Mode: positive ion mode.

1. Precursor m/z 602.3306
[84.0807,79] = C5H10N+|[89.0595,107]|[98.0598,70] = C5H8NO+|
[133.0857,45]|[199.0575,128] = C7H12NaO5+|[316.2277,133] = C20H30NO2+|
[338.2092,537] = C20H29NNaO2+|[342.2004,70]|[408.2514,127] = C24H35NNaO3+|
[412.2466,500] = C23H35NNaO4+|[426.2623,728] = C24H37NNaO4+|[444.2360,240] = C23H35NNaO6+|
[470.2876,108] = C26H41NNaO5+|[496.3022,44] = C28H43NNaO5+|[500.2973,133] = C27H43NNaO6+|
[514.2775,308] = C27H41NNaO7+|[558.3385,51] = C30H49NNaO7+|[602.3292,999] = precursor
Assignment: Tentative composition C31H49NNaO9+. Retention 9.1 min.

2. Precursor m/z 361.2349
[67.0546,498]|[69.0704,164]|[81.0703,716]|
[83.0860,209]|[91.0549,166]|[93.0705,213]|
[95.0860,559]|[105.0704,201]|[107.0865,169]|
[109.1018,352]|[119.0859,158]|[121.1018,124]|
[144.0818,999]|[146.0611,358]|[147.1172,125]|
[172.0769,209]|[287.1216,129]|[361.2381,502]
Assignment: Fragments with one fitting formula: 147.1172 C11H15+, 121.1018 C9H13+, 119.0859 C9H11+, 109.1018 C8H13+, 105.0704 C8H9+, 95.0860 C7H11+, 93.0705 C7H9+, 91.0549 C7H7+, 83.0860 C6H11+, 81.0703 C6H9+, 69.0704 C5H9+, 67.0546 C5H7+. Commonly read as 91.0549 (benzyl or tropylium), though other structures fit. No formula scored well. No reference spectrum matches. Retention 9.1 min.

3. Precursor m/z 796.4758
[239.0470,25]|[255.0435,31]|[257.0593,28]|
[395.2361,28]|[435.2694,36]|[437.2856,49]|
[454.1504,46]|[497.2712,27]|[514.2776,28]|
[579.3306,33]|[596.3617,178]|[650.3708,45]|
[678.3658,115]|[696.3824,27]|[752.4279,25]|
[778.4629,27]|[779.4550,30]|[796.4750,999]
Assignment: Mass differences fit H2O to 778.4629. No formula scored well. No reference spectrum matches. Retention 9.1 min.

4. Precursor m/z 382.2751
[79.0540,41] = C6H7+|[81.0694,42] = C6H9+|[91.0538,43] = C7H7+|
[95.0850,52] = C7H11+|[103.0537,79] = C8H7+|[105.0695,68] = C8H9+|
[107.0486,59] = C7H7O+|[107.0850,49] = C8H11+|[109.1008,39] = C8H13+|
[145.1007,40] = C11H13+|[147.1159,42] = C11H15+|[159.1162,42] = C12H15+|
[234.2216,174] = C16H28N+|[256.2066,124] = C18H26N+|[268.2062,128] = C19H26N+|
[283.2371,40]|[310.1800,85] = C20H24NO2+|[382.2747,999] = precursor
Assignment: Ion formula C25H36NO2+; adduct and structure open. This scan alone may not settle the call. Retention 9.2 min.

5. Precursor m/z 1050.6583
[159.1168,13]|[213.1639,20]|[227.1795,15]|
[241.1952,16]|[253.1954,15]|[255.2109,27]|
[365.3202,126] = C27H41+|[383.3315,412] = C27H43O+|[401.3417,394] = C27H45O2+|
[419.3521,18]|[436.3788,20]|[437.3621,17]|
[454.3887,155] = C27H52NO4+|[463.2874,999] = C27H43O4S+|[481.2976,585]|
[499.3082,39]|[517.3187,62]|[534.3445,80]
Assignment: C54H100NO14S2+; most likely C27H48O7S as [2M+NH4]+. No structure assigned. Likely class: Steroids and steroid derivatives. This ion alone may not settle the call. Retention 9.3 min.

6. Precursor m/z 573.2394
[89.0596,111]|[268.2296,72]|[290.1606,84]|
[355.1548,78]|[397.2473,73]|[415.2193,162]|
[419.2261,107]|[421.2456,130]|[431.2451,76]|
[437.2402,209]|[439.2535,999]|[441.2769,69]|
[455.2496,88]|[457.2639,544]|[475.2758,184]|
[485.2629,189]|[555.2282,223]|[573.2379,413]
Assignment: Mass differences fit H2O to 555.2282. Fragments with one fitting formula: 89.0596 C4H9O2+. No formula scored well. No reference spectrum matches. Retention 9.3 min.

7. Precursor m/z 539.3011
[89.0600,40]|[183.0751,32]|[195.0630,389] = C8H12NaO4+|
[281.1008,999] = C12H18NaO6+|[367.1378,518]|[441.3359,172] = C27H46NaO3+|
[453.1752,173]|[459.3465,492] = C27H48NaO4+|[522.2457,33]
Assignment: C27H48NaO7S+; most likely C27H48O7S as [M+Na]+. No structure assigned. Likely class: Steroids and steroid derivatives. This ion alone may not settle the call. Retention 9.3 min.

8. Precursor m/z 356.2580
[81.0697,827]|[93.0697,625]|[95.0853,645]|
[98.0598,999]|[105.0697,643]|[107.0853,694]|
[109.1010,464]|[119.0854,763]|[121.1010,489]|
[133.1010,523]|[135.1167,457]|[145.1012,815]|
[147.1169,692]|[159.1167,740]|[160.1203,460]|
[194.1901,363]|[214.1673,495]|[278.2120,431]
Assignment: Fragments with one fitting formula: 159.1167 C12H15+, 147.1169 C11H15+, 145.1012 C11H13+, 135.1167 C10H15+, 133.1010 C10H13+, 121.1010 C9H13+, 119.0854 C9H11+, 109.1010 C8H13+, 107.0853 C8H11+, 105.0697 C8H9+, 98.0598 C5H8NO+, 95.0853 C7H11+, 93.0697 C7H9+, 81.0697 C6H9+. Ranked ion formulas (unconfirmed): C23H34NO2+, score 0.39. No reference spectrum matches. Retention 9.3 min.

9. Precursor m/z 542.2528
[89.0592,137]|[98.0595,417] = C5H8NO+|[133.0852,79]|
[153.0542,39] = C8H9O3+|[177.1113,25]|[195.1010,36] = C11H15O3+|
[195.1215,24]|[237.1116,150] = C13H17O4+|[239.1480,24] = C10H23O6+|
[265.1422,49]|[290.1395,22] = C16H20NO4+|[327.2002,60]|
[334.1637,42]|[357.1671,18] = C16H30KO6+|[444.2779,19]|
[454.2271,50]|[482.2300,125] = C26H37KNO5+|[542.2498,999] = precursor
Assignment: Tentative composition C28H41KNO7+. This ion alone may not settle the call. Retention 9.3 min.

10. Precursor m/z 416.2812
[69.0697,61] = C5H9+|[81.0698,86] = C6H9+|[93.0698,62] = C7H9+|
[95.0853,63] = C7H11+|[98.0599,348] = C5H8NO+|[99.0438,57] = C5H7O2+|
[105.0698,68] = C8H9+|[109.0646,63] = C7H9O+|[119.0854,999] = C9H11+|
[120.0888,555]|[144.0656,123] = C6H10NO3+|[145.1011,102] = C11H13+|
[147.1167,100] = C11H15+|[154.0865,87] = C8H12NO2+|[159.1169,103] = C12H15+|
[241.1959,56] = C18H25+|[268.2068,65] = C19H26N+|[356.2611,206]
Assignment: Tentative composition C25H38NO4+. Retention 9.3 min.

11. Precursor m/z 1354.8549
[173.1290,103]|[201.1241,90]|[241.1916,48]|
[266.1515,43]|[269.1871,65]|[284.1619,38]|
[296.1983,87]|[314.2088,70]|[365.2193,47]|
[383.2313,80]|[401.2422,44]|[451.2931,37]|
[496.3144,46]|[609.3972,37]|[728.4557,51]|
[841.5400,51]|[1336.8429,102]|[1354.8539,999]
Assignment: Mass differences fit H2O to 1336.8429. Fragments with one fitting formula: 173.1290 C8H17N2O2+. No formula scored well. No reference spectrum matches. Retention 9.3 min.

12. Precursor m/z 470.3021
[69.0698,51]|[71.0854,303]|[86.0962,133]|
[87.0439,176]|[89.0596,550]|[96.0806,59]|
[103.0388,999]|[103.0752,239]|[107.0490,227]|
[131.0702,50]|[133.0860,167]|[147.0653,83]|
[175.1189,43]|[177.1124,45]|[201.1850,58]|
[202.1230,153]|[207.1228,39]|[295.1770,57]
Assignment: Fragments with one fitting formula: 147.0653 C6H11O4+, 133.0860 C6H13O3+, 131.0702 C6H11O3+, 107.0490 C7H7O+, 103.0752 C5H11O2+, 103.0388 C4H7O3+, 96.0806 C6H10N+, 89.0596 C4H9O2+, 87.0439 C4H7O2+, 86.0962 C5H12N+, 71.0854 C5H11+, 69.0698 C5H9+. Commonly read as 133.0860 (polyethylene glycol unit), 89.0596 (polyethylene glycol unit), though other structures fit. No formula scored well. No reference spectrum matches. Retention 9.4 min.

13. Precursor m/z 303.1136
[91.0538,459] = C7H7+|[95.0851,32]|[103.0539,33]|
[105.0695,45] = C8H9+|[107.0853,33]|[115.0539,92] = C9H7+|
[117.0570,38]|[119.0852,32]|[130.0648,250] = C9H8N+|
[131.0487,32]|[142.0649,999] = C10H8N+|[157.0519,58]|
[158.0598,143] = C10H8NO+|[160.0753,35]|[197.0710,567] = C12H9N2O+|
[225.0663,409] = C13H9N2O2+|[257.1077,85] = C18H13N2+|[303.1141,140] = precursor
Assignment: C19H15N2O2+; most likely C19H14N2O2 as [M+H]+. No structure assigned. Retention 9.4 min.

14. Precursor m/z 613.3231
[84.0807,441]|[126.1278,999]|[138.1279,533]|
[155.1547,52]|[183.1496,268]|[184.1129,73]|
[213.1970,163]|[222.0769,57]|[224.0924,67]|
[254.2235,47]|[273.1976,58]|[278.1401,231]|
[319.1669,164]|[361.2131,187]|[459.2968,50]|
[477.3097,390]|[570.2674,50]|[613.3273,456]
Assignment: Fragments with one fitting formula: 155.1547 C9H19N2+, 138.1279 C9H16N+, 126.1278 C8H16N+, 84.0807 C5H10N+. Commonly read as 84.0807 (lysine or pipecolate immonium), though other structures fit. No formula scored well. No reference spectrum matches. Retention 9.4 min.

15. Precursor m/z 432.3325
[76.0393,263] = C2H6NO2+|[114.0551,348] = C5H8NO2+|[132.0656,160] = C5H10NO3+|
[135.1172,157] = C10H15+|[147.0921,697]|[158.0817,196] = C7H12NO3+|
[161.1332,162] = C12H17+|[175.1487,162] = C13H19+|[201.1646,166] = C15H21+|
[215.1805,189] = C16H23+|[240.2698,263]|[252.2698,237]|
[321.2592,227]|[336.2915,309]|[339.2696,301]|
[354.3023,819]|[396.3134,384]|[414.3217,999] = C23H44NO5+
Assignment: Tentative composition C23H46NO6+. Retention 9.4 min.

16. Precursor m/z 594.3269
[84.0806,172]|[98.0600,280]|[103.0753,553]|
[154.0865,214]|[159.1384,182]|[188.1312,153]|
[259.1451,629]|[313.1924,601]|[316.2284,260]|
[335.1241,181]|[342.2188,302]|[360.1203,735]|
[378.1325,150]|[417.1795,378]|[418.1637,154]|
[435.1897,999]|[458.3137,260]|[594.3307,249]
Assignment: Fragments with one fitting formula: 159.1384 C9H19O2+, 154.0865 C8H12NO2+, 103.0753 C5H11O2+, 98.0600 C5H8NO+, 84.0806 C5H10N+. Commonly read as 84.0806 (lysine or pipecolate immonium), though other structures fit. No formula scored well. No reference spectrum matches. Retention 9.4 min.

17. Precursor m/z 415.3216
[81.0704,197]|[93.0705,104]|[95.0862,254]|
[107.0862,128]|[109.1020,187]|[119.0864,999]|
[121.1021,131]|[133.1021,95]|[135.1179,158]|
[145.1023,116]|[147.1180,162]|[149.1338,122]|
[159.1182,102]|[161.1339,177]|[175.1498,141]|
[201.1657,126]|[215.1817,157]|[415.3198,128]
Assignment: Fragments with one fitting formula: 95.0862 C7H11+, 93.0705 C7H9+, 81.0704 C6H9+. No formula scored well. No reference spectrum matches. Retention 9.4 min.

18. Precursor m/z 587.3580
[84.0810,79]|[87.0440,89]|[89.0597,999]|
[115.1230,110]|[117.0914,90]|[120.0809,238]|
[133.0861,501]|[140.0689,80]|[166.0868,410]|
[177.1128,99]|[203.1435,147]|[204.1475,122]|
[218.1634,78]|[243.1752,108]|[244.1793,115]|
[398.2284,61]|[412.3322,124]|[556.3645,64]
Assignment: Fragments with one fitting formula: 166.0868 C9H12NO2+, 133.0861 C6H13O3+, 120.0809 C8H10N+, 117.0914 C6H13O2+, 115.1230 C6H15N2+, 89.0597 C4H9O2+, 87.0440 C4H7O2+, 84.0810 C5H10N+. Commonly read as 133.0861 (polyethylene glycol unit), 120.0809 (phenylalanine immonium), 89.0597 (polyethylene glycol unit), though other structures fit. No formula scored well. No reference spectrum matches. Retention 9.4 min.

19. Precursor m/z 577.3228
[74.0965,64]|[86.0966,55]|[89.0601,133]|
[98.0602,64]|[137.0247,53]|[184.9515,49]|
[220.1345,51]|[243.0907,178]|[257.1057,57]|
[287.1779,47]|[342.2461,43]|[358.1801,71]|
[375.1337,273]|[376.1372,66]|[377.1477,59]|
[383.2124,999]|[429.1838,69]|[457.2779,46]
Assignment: Fragments with one fitting formula: 98.0602 C5H8NO+, 89.0601 C4H9O2+, 86.0966 C5H12N+, 74.0965 C4H12N+. No formula scored well. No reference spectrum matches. Retention 9.5 min.

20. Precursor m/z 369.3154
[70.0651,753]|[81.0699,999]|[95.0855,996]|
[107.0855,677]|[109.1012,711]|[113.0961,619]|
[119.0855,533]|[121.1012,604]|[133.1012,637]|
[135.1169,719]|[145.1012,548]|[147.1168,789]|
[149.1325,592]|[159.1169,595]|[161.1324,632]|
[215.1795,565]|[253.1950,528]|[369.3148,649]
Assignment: Fragments with one fitting formula: 161.1324 C12H17+, 159.1169 C12H15+, 149.1325 C11H17+, 147.1168 C11H15+, 145.1012 C11H13+, 135.1169 C10H15+, 133.1012 C10H13+, 121.1012 C9H13+, 119.0855 C9H11+, 113.0961 C7H13O+, 109.1012 C8H13+, 107.0855 C8H11+, 95.0855 C7H11+, 81.0699 C6H9+, 70.0651 C4H8N+. Commonly read as 70.0651 (proline immonium), though other structures fit. No formula scored well. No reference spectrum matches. Retention 9.5 min.

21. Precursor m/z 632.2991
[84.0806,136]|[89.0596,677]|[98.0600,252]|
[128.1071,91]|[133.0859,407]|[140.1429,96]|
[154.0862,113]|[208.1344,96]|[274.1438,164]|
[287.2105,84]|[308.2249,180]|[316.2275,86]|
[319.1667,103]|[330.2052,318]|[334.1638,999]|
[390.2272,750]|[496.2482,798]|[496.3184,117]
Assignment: Fragments with one fitting formula: 154.0862 C8H12NO2+, 140.1429 C9H18N+, 133.0859 C6H13O3+, 128.1071 C7H14NO+, 98.0600 C5H8NO+, 89.0596 C4H9O2+, 84.0806 C5H10N+. Commonly read as 133.0859 (polyethylene glycol unit), 89.0596 (polyethylene glycol unit), though other structures fit. No formula scored well. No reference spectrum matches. Retention 9.5 min.

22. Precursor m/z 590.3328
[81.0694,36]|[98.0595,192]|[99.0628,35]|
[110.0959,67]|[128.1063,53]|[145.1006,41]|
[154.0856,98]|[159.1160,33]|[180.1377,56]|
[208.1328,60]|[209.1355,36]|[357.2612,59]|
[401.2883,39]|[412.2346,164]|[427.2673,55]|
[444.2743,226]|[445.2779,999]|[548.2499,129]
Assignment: Tentative composition C32H48NO9+. Retention 9.5 min.

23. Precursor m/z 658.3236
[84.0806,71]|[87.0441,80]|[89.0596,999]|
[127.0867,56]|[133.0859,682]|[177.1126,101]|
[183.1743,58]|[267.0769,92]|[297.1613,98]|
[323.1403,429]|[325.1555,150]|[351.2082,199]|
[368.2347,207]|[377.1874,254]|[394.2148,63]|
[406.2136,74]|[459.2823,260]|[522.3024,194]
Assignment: Fragments with one fitting formula: 133.0859 C6H13O3+, 127.0867 C6H11N2O+, 89.0596 C4H9O2+, 87.0441 C4H7O2+, 84.0806 C5H10N+. Commonly read as 133.0859 (polyethylene glycol unit), 89.0596 (polyethylene glycol unit), though other structures fit. No formula scored well. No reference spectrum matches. Retention 9.5 min.

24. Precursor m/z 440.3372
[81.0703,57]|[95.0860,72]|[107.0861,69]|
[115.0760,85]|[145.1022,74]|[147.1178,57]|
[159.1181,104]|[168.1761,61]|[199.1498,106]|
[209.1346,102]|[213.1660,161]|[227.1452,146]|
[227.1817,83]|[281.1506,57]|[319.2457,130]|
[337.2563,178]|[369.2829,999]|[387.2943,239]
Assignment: Fragments with one fitting formula: 115.0760 C6H11O2+, 107.0861 C8H11+, 95.0860 C7H11+, 81.0703 C6H9+. No formula scored well. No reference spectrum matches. Retention 9.6 min.

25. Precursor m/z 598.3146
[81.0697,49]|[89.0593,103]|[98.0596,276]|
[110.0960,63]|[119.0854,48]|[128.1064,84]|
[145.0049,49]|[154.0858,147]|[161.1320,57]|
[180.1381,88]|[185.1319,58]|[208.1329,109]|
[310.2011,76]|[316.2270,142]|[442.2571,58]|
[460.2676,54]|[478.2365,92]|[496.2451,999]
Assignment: Ranked ion formulas (unconfirmed): C30H49NO9P+, score 0.66. Top candidate: [M+H]+ of C30H48NO9P. Under C30H49NO9P+: assigned ions: 496.2451 C25H39NO7P+, 478.2365 C25H37NO6P+, 442.2571 C19H41NO8P+, 316.2270 C20H30NO2+, 310.2011 C17H28NO4+, 208.1329 C12H18NO2+, 185.1319 C14H17+, 180.1381 C11H18NO+, 161.1320 C12H17+, 154.0858 C8H12NO2+, 145.0049 C5H6O3P+, 128.1064 C7H14NO+, 119.0854 C9H11+, 110.0960 C7H12N+, 98.0596 C5H8NO+, 89.0593 C4H9O2+, 81.0697 C6H9+. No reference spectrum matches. Retention 9.6 min.

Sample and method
Species: Burkholderia
Mass spectrometer: Orbitrap ID-X
Study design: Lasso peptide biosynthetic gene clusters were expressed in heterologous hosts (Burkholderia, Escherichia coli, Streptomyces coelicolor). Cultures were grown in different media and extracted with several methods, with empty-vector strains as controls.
Method: Orbitrap ID-X LC-MS/MS
Medium: 2S4G
Extract: butanol
Title: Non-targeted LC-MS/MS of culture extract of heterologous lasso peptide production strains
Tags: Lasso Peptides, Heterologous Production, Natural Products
